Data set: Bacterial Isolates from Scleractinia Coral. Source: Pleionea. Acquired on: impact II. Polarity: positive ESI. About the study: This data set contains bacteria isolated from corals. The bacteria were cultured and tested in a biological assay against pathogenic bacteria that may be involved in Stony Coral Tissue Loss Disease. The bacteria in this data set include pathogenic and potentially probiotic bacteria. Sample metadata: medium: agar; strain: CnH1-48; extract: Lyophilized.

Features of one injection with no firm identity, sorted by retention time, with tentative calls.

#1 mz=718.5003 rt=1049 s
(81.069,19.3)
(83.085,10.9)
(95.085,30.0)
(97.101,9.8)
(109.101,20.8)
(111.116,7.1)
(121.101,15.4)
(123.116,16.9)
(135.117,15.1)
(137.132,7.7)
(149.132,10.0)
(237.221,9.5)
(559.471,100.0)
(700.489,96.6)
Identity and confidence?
Losses from the precursor: H2O to 700.489. Formula candidates: C38H73NO9P+, score 0.55; C45H68NO6+, score 0.20; C40H68N3O8+, score 0.17. If right, neutral C38H72NO9P, [M+H]+. Under C38H73NO9P+: assigned ions: 700.489 C38H71NO8P+, 559.471 C36H63O4+, 237.221 C16H29O+, 149.132 C11H17+, 137.132 C10H17+, 135.117 C10H15+, 123.116 C9H15+, 121.101 C9H13+, 111.116 C8H15+, 109.101 C8H13+, 97.101 C7H13+, 95.085 C7H11+, 83.085 C6H11+, 81.069 C6H9+. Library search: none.

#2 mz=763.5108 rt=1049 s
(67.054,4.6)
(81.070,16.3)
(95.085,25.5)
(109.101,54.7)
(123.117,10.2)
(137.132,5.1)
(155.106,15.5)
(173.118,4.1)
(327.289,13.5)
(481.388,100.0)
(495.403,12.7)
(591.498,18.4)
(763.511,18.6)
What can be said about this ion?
Small ions: 137.132 C10H17+, 123.117 C9H15+, 109.101 C8H13+, 95.085 C7H11+, 81.070 C6H9+. No formula scored well. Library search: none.

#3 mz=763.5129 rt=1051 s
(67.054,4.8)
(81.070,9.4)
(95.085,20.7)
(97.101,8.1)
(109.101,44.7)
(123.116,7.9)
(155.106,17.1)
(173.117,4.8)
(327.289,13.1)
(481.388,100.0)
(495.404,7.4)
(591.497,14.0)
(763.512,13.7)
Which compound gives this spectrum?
Small ions: 123.116 C9H15+, 109.101 C8H13+, 97.101 C7H13+, 95.085 C7H11+, 81.070 C6H9+. No formula scored well. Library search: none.

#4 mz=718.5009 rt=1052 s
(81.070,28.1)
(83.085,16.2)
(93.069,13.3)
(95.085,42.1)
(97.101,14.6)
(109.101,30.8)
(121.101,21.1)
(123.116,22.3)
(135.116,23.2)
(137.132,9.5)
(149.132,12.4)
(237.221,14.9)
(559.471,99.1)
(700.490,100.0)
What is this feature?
Losses from the precursor: H2O to 700.490. Formula candidates: C38H73NO9P+, score 0.54; C45H68NO6+, score 0.23; C40H68N3O8+, score 0.14. If right, neutral C38H72NO9P, [M+H]+. Under C38H73NO9P+: assigned ions: 700.490 C38H71NO8P+, 559.471 C36H63O4+, 237.221 C16H29O+, 149.132 C11H17+, 137.132 C10H17+, 135.116 C10H15+, 123.116 C9H15+, 121.101 C9H13+, 109.101 C8H13+, 97.101 C7H13+, 95.085 C7H11+, 93.069 C7H9+, 83.085 C6H11+, 81.070 C6H9+. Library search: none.

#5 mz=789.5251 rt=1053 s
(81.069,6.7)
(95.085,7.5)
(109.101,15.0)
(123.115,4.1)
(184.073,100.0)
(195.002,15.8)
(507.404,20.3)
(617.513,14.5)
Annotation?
Small ions: 109.101 C8H13+, 95.085 C7H11+, 81.069 C6H9+. No formula scored well. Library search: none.

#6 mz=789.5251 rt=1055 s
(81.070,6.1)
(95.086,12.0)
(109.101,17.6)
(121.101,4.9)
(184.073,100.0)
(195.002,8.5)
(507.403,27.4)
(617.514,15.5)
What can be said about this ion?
Small ions: 109.101 C8H13+, 95.086 C7H11+, 81.070 C6H9+. No formula scored well. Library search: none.

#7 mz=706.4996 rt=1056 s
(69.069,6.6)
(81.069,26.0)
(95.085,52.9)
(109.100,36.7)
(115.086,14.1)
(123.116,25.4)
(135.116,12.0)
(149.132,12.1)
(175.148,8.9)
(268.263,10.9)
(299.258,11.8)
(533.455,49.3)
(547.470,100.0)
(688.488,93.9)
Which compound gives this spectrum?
Losses from the precursor: H2O to 688.488. Small ions: 149.132 C11H17+, 135.116 C10H15+, 123.116 C9H15+, 115.086 C5H11N2O+, 109.100 C8H13+, 95.085 C7H11+, 81.069 C6H9+, 69.069 C5H9+. Formula candidates: C39H68N3O8+, score 0.25. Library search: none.

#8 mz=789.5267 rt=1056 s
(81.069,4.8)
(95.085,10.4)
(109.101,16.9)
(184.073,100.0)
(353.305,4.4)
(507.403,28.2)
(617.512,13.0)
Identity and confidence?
Small ions: 109.101 C8H13+, 95.085 C7H11+. No formula scored well. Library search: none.

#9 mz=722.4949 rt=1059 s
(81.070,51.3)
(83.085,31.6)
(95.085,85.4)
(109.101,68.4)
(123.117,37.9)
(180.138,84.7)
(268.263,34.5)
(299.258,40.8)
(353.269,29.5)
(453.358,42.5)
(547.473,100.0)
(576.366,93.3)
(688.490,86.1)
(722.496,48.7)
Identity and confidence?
Best ion formula, uncertain: C37H73NO10P+. Another ion of the same compound would help confirm this.
Peak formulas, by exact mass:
  81.070 C6H9+
  83.085 C6H11+
  95.085 C7H11+
  109.101 C8H13+
  123.117 C9H15+
  180.138 C11H18NO+
  268.263 C17H34NO+
  299.258 C18H35O3+
  353.269 C21H37O4+
  453.358 C27H49O5+
  547.473 C35H63O4+
  576.366 C29H55NO8P+
  722.496 C37H73NO10P+ precursor

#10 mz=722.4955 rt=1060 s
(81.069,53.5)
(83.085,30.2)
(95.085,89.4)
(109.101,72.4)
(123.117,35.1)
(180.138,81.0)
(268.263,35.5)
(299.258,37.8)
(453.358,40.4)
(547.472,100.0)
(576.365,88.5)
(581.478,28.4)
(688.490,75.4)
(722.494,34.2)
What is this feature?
Losses from the precursor: C2H8NO4P to 581.478. Small ions: 123.117 C9H15+, 109.101 C8H13+, 95.085 C7H11+, 83.085 C6H11+, 81.069 C6H9+. Formula candidates: C37H73NO10P+, score 0.34. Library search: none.

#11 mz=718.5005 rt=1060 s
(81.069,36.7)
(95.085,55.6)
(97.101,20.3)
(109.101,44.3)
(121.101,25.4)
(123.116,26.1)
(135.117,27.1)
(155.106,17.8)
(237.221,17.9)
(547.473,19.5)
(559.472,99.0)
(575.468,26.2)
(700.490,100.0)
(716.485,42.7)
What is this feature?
Losses from the precursor: H2O to 700.490. Formula candidates: C38H73NO9P+, score 0.64; C45H68NO6+, score 0.17; C40H68N3O8+, score 0.15. If right, neutral C38H72NO9P, [M+H]+. Under C38H73NO9P+: main product ions: 700.490 C38H71NO8P+, 575.468 C36H63O5+, 559.472 C36H63O4+, 547.473 C35H63O4+, 237.221 C16H29O+, 155.106 C9H15O2+, 135.117 C10H15+, 123.116 C9H15+, 121.101 C9H13+, 109.101 C8H13+, 97.101 C7H13+, 95.085 C7H11+, 81.069 C6H9+. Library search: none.

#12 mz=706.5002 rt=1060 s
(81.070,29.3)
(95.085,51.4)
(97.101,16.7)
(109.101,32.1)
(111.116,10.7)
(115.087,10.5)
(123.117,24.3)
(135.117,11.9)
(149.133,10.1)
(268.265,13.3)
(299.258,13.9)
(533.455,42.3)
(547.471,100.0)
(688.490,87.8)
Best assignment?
Losses from the precursor: H2O to 688.490. Formula candidates: C37H73NO9P+, score 0.68; C44H68NO6+, score 0.25. If right, neutral C37H72NO9P, [M+H]+. Under C37H73NO9P+: peaks explained: 688.490 C37H71NO8P+, 547.471 C35H63O4+, 533.455 C34H61O4+, 299.258 C18H35O3+, 268.265 C17H34NO+, 149.133 C11H17+, 135.117 C10H15+, 123.117 C9H15+, 111.116 C8H15+, 109.101 C8H13+, 97.101 C7H13+, 95.085 C7H11+, 81.070 C6H9+. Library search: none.

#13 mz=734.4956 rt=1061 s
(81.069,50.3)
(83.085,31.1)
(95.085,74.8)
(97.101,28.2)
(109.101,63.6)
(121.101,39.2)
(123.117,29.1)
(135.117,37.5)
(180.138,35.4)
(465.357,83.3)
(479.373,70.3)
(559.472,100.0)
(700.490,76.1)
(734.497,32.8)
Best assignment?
Best ion formula, uncertain: C38H73NO10P+.
Peak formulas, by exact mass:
  81.069 C6H9+
  83.085 C6H11+
  95.085 C7H11+
  97.101 C7H13+
  109.101 C8H13+
  121.101 C9H13+
  123.117 C9H15+
  135.117 C10H15+
  180.138 C11H18NO+
  465.357 C28H49O5+
  479.373 C29H51O5+
  559.472 C36H63O4+
  734.497 C38H73NO10P+ precursor

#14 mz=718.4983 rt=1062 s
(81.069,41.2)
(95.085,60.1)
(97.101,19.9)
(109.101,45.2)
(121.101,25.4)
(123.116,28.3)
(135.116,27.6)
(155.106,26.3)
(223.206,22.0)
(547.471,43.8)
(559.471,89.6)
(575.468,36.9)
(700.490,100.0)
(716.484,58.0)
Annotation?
Losses from the precursor: H2O to 700.490. Formula candidates: C38H73NO9P+, score 0.69; C40H68N3O8+, score 0.24. If right, neutral C38H72NO9P, [M+H]+. Under C38H73NO9P+: assigned ions: 700.490 C38H71NO8P+, 575.468 C36H63O5+, 559.471 C36H63O4+, 547.471 C35H63O4+, 223.206 C15H27O+, 155.106 C9H15O2+, 135.116 C10H15+, 123.116 C9H15+, 121.101 C9H13+, 109.101 C8H13+, 97.101 C7H13+, 95.085 C7H11+, 81.069 C6H9+. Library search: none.

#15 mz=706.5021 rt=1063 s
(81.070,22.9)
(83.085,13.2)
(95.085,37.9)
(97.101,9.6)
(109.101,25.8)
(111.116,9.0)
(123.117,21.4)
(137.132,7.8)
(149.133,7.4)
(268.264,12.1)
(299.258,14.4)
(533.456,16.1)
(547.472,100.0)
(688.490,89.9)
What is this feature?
Best ion formula, uncertain: C39H73NNaO6S+. Another ion of the same compound would help confirm this.
Peak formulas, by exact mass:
  81.070 C6H9+
  83.085 C6H11+
  95.085 C7H11+
  97.101 C7H13+
  109.101 C8H13+
  111.116 C8H15+
  123.117 C9H15+
  137.132 C10H17+
  149.133 C11H17+
  268.264 C17H34NO+
  299.258 C18H35O3+
  688.490 C39H71NNaO5S+

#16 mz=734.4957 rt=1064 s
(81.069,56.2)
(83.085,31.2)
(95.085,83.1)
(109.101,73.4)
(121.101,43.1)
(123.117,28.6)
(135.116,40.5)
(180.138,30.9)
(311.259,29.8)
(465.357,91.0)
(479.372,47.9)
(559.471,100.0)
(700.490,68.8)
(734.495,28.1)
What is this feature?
Best ion formula, uncertain: C38H73NO10P+.
Peak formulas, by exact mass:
  81.069 C6H9+
  83.085 C6H11+
  95.085 C7H11+
  109.101 C8H13+
  121.101 C9H13+
  123.117 C9H15+
  135.116 C10H15+
  180.138 C11H18NO+
  311.259 C19H35O3+
  465.357 C28H49O5+
  479.372 C29H51O5+
  559.471 C36H63O4+
  734.495 C38H73NO10P+ precursor

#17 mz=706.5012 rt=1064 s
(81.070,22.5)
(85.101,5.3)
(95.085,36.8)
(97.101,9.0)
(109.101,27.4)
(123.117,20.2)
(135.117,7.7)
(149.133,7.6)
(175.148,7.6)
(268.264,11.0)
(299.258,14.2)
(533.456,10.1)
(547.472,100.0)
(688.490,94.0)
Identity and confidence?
Best ion formula, uncertain: C39H73NNaO6S+. Another ion of the same compound would help confirm this.
Peak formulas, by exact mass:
  81.070 C6H9+
  85.101 C6H13+
  95.085 C7H11+
  97.101 C7H13+
  109.101 C8H13+
  123.117 C9H15+
  135.117 C10H15+
  149.133 C11H17+
  175.148 C13H19+
  268.264 C17H34NO+
  299.258 C18H35O3+
  688.490 C39H71NNaO5S+

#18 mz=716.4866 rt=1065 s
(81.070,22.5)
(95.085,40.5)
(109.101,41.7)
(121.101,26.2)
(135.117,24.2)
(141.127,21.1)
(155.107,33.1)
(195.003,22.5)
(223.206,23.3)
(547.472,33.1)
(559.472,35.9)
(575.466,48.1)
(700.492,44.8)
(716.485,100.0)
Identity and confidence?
Best ion formula, uncertain: C38H71NO9P+.
Peak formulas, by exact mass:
  81.070 C6H9+
  95.085 C7H11+
  109.101 C8H13+
  121.101 C9H13+
  135.117 C10H15+
  141.127 C9H17O+
  155.107 C9H15O2+
  223.206 C15H27O+
  547.472 C35H63O4+
  559.472 C36H63O4+
  575.466 C36H63O5+
  716.485 C38H71NO9P+ precursor

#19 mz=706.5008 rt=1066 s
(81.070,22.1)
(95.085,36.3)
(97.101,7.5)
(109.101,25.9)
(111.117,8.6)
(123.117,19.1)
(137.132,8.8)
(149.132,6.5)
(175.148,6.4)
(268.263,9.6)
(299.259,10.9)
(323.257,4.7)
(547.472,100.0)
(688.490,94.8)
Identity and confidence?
Losses from the precursor: H2O to 688.490. Formula candidates: C37H73NO9P+, score 0.75; C44H68NO6+, score 0.22. If right, neutral C37H72NO9P, [M+H]+. Under C37H73NO9P+: assigned ions: 688.490 C37H71NO8P+, 547.472 C35H63O4+, 323.257 C20H35O3+, 299.259 C18H35O3+, 268.263 C17H34NO+, 175.148 C13H19+, 149.132 C11H17+, 137.132 C10H17+, 123.117 C9H15+, 111.117 C8H15+, 109.101 C8H13+, 97.101 C7H13+, 95.085 C7H11+, 81.070 C6H9+. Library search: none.

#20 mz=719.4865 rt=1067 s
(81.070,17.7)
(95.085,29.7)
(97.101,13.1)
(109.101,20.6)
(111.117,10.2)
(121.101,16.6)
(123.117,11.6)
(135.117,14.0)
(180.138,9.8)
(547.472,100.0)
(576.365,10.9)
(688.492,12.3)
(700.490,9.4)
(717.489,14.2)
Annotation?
Best ion formula, uncertain: C38H72O10P+.
Peak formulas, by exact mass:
  81.070 C6H9+
  95.085 C7H11+
  97.101 C7H13+
  109.101 C8H13+
  111.117 C8H15+
  121.101 C9H13+
  123.117 C9H15+
  135.117 C10H15+
  547.472 C35H63O4+

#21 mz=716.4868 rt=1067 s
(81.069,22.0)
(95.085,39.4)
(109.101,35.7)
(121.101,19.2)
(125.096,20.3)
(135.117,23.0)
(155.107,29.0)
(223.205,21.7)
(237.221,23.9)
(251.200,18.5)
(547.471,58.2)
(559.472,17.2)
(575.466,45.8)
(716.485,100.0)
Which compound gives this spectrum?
Best ion formula, uncertain: C38H71NO9P+.
Peak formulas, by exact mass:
  81.069 C6H9+
  95.085 C7H11+
  109.101 C8H13+
  121.101 C9H13+
  125.096 C8H13O+
  135.117 C10H15+
  155.107 C9H15O2+
  223.205 C15H27O+
  237.221 C16H29O+
  251.200 C16H27O2+
  547.471 C35H63O4+
  559.472 C36H63O4+
  575.466 C36H63O5+
  716.485 C38H71NO9P+ precursor

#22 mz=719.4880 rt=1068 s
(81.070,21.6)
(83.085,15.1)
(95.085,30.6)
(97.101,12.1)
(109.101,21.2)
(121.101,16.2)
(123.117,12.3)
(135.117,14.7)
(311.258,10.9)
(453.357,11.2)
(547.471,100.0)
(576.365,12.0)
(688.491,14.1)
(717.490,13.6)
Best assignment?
Best ion formula, uncertain: C38H72O10P+.
Peak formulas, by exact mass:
  81.070 C6H9+
  83.085 C6H11+
  95.085 C7H11+
  97.101 C7H13+
  109.101 C8H13+
  121.101 C9H13+
  123.117 C9H15+
  135.117 C10H15+
  311.258 C19H35O3+
  453.357 C27H49O5+
  547.471 C35H63O4+

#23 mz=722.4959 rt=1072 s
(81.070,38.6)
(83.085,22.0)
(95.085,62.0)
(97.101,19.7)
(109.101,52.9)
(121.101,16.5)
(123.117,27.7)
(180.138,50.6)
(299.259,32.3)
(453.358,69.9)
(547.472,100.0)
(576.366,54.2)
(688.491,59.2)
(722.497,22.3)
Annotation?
Best ion formula, uncertain: C37H73NO10P+. Another ion of the same compound would help confirm this.
Peak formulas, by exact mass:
  81.070 C6H9+
  83.085 C6H11+
  95.085 C7H11+
  97.101 C7H13+
  109.101 C8H13+
  121.101 C9H13+
  123.117 C9H15+
  180.138 C11H18NO+
  299.259 C18H35O3+
  453.358 C27H49O5+
  547.472 C35H63O4+
  576.366 C29H55NO8P+
  722.497 C37H73NO10P+ precursor

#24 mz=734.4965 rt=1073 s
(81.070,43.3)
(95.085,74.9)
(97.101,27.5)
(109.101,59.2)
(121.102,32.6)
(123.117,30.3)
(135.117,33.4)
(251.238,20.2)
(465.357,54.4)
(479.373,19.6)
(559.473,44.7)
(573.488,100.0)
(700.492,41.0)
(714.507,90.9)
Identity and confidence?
A weak lead: PS 32:1, C38H72NO10P, [M+H]+.
Peak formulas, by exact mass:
  81.070 C6H9+
  95.085 C7H11+
  97.101 C7H13+
  109.101 C8H13+
  121.102 C9H13+
  123.117 C9H15+
  135.117 C10H15+
  251.238 C17H31O+
  465.357 C28H49O5+
  479.373 C29H51O5+
  559.473 C36H63O4+
  573.488 C37H65O4+

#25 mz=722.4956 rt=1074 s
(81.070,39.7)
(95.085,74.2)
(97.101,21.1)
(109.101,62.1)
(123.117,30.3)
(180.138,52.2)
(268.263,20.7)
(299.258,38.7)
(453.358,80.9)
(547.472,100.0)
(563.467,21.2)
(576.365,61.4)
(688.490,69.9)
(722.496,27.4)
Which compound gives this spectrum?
Formula candidates: C37H73NO10P+, score 0.81; C44H68NO7+, score 0.14. If right, neutral C37H72NO10P, [M+H]+. Under C37H73NO10P+: assigned ions: 576.365 C29H55NO8P+, 563.467 C35H63O5+, 547.472 C35H63O4+, 453.358 C27H49O5+, 299.258 C18H35O3+, 268.263 C17H34NO+, 180.138 C11H18NO+, 123.117 C9H15+, 109.101 C8H13+, 97.101 C7H13+, 95.085 C7H11+, 81.070 C6H9+. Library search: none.

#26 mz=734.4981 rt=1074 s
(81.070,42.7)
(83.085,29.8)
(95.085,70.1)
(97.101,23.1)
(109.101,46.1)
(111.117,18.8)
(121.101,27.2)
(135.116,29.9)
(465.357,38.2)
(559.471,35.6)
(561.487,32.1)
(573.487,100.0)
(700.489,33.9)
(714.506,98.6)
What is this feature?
A weak lead: PS 32:1, C38H72NO10P, [M+H]+.
Peak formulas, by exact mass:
  81.070 C6H9+
  83.085 C6H11+
  95.085 C7H11+
  97.101 C7H13+
  109.101 C8H13+
  111.117 C8H15+
  121.101 C9H13+
  135.116 C10H15+
  465.357 C28H49O5+
  559.471 C36H63O4+
  561.487 C36H65O4+
  573.487 C37H65O4+

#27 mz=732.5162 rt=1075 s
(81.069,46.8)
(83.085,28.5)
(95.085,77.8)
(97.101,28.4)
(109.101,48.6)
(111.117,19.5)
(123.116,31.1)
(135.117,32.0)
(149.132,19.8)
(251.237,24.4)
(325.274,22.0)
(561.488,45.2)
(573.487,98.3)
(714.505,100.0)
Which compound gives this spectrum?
Best ion formula, uncertain: C39H75NO9P+.
Peak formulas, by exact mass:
  81.069 C6H9+
  83.085 C6H11+
  95.085 C7H11+
  97.101 C7H13+
  109.101 C8H13+
  111.117 C8H15+
  123.116 C9H15+
  135.117 C10H15+
  149.132 C11H17+
  251.237 C17H31O+
  325.274 C20H37O3+
  561.488 C36H65O4+
  573.487 C37H65O4+
  714.505 C39H73NO8P+

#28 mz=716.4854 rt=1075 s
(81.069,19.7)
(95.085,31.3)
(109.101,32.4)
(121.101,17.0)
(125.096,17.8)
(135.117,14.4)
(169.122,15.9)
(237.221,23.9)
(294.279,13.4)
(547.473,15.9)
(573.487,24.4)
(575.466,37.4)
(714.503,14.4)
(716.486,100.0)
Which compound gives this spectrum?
Best ion formula, uncertain: C38H71NO9P+.
Peak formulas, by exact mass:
  81.069 C6H9+
  95.085 C7H11+
  109.101 C8H13+
  121.101 C9H13+
  125.096 C8H13O+
  135.117 C10H15+
  169.122 C10H17O2+
  237.221 C16H29O+
  294.279 C19H36NO+
  547.473 C35H63O4+
  573.487 C37H65O4+
  575.466 C36H63O5+
  716.486 C38H71NO9P+ precursor

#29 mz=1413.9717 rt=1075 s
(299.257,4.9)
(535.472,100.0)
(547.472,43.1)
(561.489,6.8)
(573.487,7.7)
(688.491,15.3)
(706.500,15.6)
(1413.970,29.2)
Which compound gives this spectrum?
Best ion formula, uncertain: C74H143O20P2+. Another ion of the same compound would help confirm this. Some main peaks are unassigned, so the spectrum may be mixed.
